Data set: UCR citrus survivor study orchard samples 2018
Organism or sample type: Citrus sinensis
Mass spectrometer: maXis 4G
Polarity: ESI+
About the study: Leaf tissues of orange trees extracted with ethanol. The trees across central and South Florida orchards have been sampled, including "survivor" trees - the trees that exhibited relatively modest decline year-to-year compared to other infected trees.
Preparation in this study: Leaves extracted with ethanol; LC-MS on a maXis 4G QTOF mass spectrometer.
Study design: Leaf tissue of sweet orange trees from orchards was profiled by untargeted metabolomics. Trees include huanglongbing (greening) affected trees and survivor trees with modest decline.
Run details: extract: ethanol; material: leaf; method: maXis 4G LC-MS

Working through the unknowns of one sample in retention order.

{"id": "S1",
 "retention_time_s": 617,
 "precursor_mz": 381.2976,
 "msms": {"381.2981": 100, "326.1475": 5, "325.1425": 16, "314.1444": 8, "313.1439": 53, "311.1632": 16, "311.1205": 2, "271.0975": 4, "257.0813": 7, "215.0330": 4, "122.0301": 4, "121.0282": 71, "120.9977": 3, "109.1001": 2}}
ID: Ion formula C21H42NaO4+; adduct and structure open. Another ion of the same compound would help confirm this.

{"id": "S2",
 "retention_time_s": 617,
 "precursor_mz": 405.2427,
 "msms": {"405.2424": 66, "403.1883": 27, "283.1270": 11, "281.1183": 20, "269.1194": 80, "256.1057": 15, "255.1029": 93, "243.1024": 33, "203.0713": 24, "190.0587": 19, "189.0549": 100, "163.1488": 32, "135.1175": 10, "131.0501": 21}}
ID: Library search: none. No confident formula.

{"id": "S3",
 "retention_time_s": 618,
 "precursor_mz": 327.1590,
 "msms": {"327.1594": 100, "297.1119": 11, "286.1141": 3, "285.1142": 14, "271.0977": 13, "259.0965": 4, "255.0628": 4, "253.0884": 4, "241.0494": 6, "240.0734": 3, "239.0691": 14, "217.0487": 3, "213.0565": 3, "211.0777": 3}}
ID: Ion formula C20H23O4+; adduct and structure open. This scan alone may not settle the call.

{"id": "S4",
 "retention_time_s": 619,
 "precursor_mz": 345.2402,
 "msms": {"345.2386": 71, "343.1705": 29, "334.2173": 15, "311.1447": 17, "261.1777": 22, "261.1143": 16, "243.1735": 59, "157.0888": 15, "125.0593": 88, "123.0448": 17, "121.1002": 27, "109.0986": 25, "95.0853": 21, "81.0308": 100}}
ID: Tentative composition C20H34NaO3+.

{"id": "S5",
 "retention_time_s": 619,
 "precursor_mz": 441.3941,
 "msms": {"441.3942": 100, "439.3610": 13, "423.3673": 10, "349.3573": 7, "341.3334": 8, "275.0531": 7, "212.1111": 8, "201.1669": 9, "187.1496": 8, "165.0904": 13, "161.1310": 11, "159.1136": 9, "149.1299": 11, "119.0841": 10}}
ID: Tentative composition C27H53O4+. This scan alone may not settle the call.

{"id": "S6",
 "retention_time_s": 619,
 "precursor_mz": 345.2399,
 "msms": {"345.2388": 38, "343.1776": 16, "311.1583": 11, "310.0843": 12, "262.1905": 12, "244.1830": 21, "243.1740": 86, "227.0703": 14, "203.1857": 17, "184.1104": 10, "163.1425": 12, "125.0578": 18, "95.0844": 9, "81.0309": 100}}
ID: Tentative composition C20H34NaO3+.
Peak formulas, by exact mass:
- 81.0309 C3H6NaO+
- 95.0844 C7H11+
- 125.0578 C5H10NaO2+
- 243.1740 C17H23O+
- 345.2388 precursor

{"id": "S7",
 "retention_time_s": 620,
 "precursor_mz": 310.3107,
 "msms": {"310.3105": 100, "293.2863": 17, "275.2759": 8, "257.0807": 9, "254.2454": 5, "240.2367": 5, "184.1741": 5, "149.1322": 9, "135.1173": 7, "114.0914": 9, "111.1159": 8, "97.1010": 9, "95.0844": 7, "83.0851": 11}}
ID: Ion formula C20H40NO+; adduct and structure open.

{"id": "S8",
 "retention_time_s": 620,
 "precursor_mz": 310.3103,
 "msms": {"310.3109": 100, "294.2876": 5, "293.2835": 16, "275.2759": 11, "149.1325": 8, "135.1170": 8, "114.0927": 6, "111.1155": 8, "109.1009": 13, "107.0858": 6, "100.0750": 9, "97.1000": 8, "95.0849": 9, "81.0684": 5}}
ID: Likely the lipid FA 20:1 amide (C20H39NO, [M+H]+).

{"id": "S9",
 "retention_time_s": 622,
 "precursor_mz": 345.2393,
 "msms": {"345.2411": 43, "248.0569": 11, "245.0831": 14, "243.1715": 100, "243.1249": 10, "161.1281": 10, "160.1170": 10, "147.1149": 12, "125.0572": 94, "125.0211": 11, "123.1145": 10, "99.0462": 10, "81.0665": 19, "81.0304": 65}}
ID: Likely formula C20H34O3 ([M+Na]+, ion C20H34NaO3+).
Peak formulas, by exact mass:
- 81.0304 C3H6NaO+
- 125.0211 C4H6NaO3+
- 125.0572 C5H10NaO2+
- 243.1715 C15H24NaO+
- 345.2411 precursor

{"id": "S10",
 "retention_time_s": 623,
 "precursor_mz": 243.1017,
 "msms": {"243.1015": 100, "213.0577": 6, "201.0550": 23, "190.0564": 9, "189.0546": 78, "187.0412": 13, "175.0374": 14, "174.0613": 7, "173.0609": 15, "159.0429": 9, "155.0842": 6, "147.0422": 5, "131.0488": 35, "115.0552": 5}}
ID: Ion formula C15H15O3+; adduct and structure open. This scan alone may not settle the call.
Peak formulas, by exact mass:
- 131.0488 C9H7O+
- 159.0429 C10H7O2+
- 189.0546 C11H9O3+
- 201.0550 C12H9O3+
- 243.1015 precursor

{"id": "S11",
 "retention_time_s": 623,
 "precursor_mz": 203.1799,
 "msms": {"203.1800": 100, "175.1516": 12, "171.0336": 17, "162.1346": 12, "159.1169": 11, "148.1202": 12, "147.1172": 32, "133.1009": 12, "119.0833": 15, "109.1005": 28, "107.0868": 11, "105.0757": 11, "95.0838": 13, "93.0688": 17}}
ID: Ion formula C15H23+; adduct and structure open.

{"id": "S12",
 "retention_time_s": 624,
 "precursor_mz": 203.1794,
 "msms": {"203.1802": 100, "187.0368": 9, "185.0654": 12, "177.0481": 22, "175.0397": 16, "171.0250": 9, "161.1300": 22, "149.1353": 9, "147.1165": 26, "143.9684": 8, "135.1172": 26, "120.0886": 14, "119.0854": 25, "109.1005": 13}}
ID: Ion formula C15H23+; adduct and structure open.

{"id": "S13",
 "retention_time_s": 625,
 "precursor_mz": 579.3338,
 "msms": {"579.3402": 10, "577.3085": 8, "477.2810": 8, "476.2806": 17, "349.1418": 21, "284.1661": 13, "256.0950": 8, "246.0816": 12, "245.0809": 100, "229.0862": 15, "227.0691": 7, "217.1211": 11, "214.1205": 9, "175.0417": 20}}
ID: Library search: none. No confident formula.

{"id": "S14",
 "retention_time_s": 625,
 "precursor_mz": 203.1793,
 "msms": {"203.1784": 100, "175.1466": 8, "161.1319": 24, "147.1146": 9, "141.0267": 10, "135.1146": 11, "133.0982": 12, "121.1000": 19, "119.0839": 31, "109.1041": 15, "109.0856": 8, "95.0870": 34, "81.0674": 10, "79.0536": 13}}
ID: Ion formula C15H23+; adduct and structure open.

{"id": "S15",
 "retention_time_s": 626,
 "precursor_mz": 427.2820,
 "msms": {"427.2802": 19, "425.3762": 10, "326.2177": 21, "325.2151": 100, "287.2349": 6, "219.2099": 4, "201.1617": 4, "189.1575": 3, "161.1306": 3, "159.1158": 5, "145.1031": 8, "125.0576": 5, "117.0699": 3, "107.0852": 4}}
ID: Likely formula C25H40O4 ([M+Na]+, ion C25H40NaO4+).
Peak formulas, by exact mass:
- 107.0852 C8H11+
- 125.0576 C5H10NaO2+
- 159.1158 C12H15+
- 219.2099 C16H27+
- 325.2151 C22H29O2+
- 427.2802 precursor
Ranked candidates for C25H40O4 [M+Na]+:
- 6% CCC(C)C(=O)OC1CC(C)CC2C(C)=CC(C)C(CCC3CCCC(=O)O3)C12
- 4% CCC(C)C(=O)OC12CC3CC(C4(O)CCCC4)(C1)CC(C1(O)CCCC1)(C3)C2
- 90% none of these

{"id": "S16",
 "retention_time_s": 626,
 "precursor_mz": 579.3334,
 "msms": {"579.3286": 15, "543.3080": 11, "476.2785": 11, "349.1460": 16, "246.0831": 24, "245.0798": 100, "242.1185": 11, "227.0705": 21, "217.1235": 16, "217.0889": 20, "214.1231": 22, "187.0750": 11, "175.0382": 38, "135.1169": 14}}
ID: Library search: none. No confident formula. Fragments with one fitting formula: 135.1169 C10H15+.

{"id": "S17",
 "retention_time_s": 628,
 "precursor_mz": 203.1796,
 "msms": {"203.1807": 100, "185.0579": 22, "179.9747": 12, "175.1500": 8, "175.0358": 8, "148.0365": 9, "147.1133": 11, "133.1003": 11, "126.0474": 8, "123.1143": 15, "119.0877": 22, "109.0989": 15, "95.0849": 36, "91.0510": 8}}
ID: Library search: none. No confident formula. Fragments with one fitting formula: 133.1003 C10H13+, 95.0849 C7H11+.

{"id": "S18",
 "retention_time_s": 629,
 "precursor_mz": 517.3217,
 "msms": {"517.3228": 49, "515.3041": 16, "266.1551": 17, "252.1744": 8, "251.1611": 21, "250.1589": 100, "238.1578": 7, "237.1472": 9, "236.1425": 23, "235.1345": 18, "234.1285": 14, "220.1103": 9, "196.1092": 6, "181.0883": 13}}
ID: Likely formula C36H40N2O ([M+H]+, ion C36H41N2O+). This scan alone may not settle the call.
Peak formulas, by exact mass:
- 181.0883 C13H11N+•
- 235.1345 C17H17N+•
- 236.1425 C17H18N+
- 238.1578 C17H20N+
- 250.1589 C18H20N+
- 252.1744 C18H22N+
- 517.3228 precursor

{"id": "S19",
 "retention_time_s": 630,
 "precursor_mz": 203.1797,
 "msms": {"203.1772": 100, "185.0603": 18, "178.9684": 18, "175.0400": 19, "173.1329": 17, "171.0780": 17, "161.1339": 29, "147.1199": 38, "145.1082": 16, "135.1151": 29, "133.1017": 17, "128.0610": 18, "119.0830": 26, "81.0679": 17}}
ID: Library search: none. No confident formula. Fragments with one fitting formula: 173.1329 C13H17+.

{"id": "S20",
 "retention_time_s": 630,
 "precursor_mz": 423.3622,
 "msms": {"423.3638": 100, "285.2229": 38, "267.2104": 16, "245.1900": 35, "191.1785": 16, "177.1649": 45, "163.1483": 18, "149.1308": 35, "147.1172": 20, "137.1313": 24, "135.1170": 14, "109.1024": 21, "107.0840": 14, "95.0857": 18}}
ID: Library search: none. No confident formula. Fragments with one fitting formula: 163.1483 C12H19+, 147.1172 C11H15+, 135.1170 C10H15+, 95.0857 C7H11+.

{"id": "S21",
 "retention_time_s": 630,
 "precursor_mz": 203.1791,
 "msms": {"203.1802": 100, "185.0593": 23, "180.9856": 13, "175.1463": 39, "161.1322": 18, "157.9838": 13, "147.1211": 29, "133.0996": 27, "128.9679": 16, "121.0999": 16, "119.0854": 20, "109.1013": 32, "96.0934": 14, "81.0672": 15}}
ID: Ion formula C15H23+; adduct and structure open.

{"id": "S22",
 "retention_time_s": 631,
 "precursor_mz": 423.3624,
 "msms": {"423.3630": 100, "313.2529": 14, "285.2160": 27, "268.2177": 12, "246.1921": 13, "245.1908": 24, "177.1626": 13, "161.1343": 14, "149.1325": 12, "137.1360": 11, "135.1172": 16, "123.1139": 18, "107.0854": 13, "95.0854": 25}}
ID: Tentative composition C30H47O+.

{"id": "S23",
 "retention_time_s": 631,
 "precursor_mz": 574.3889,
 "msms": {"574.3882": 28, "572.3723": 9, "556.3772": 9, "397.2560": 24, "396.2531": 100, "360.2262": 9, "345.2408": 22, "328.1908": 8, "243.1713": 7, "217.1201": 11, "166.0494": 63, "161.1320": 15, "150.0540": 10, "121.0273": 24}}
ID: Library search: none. No confident formula. Fragments with one fitting formula: 161.1320 C12H17+.

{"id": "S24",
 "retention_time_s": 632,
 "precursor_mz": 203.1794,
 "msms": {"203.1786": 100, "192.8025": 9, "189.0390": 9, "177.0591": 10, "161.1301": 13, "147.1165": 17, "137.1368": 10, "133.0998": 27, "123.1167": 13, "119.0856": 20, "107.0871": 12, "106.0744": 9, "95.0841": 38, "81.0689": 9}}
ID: Ion formula C15H23+; adduct and structure open.

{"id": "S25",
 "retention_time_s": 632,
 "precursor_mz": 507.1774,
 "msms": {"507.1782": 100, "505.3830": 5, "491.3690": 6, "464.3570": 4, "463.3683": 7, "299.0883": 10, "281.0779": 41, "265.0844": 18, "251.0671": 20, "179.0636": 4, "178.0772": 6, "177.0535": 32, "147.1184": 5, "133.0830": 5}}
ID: Tentative composition C30H28NaO6+.
Peak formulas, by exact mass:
- 177.0535 C10H9O3+
- 178.0772 C14H10+•
- 251.0671 C14H12NaO3+
- 265.0844 C17H13O3+
- 281.0779 C15H14NaO4+
- 299.0883 C15H16NaO5+
- 507.1782 precursor

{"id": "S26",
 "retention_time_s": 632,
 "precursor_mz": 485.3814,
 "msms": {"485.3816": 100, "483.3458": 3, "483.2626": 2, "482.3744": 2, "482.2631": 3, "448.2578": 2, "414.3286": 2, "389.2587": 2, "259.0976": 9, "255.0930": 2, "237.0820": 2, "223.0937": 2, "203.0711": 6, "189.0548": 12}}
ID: Tentative composition C26H54NaO6+. Another ion of the same compound would help confirm this.

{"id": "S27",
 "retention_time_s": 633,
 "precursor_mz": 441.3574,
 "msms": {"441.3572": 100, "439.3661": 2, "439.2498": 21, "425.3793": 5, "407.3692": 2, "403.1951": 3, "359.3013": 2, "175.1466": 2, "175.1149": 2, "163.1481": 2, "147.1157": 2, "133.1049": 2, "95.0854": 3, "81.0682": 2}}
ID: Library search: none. No confident formula. Mass differences fit H2S to 407.3692. Fragments with one fitting formula: 163.1481 C12H19+, 95.0854 C7H11+.

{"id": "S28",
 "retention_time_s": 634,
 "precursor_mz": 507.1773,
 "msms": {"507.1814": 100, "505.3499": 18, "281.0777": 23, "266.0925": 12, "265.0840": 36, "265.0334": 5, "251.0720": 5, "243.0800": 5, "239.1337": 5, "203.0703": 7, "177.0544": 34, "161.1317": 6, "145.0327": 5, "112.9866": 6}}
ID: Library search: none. No confident formula. Fragments with one fitting formula: 161.1317 C12H17+.

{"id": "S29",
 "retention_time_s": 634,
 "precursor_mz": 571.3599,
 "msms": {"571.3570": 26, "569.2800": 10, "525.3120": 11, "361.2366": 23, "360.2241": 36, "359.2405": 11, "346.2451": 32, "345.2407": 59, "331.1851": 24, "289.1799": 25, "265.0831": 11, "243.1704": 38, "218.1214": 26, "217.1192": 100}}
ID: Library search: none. No confident formula.
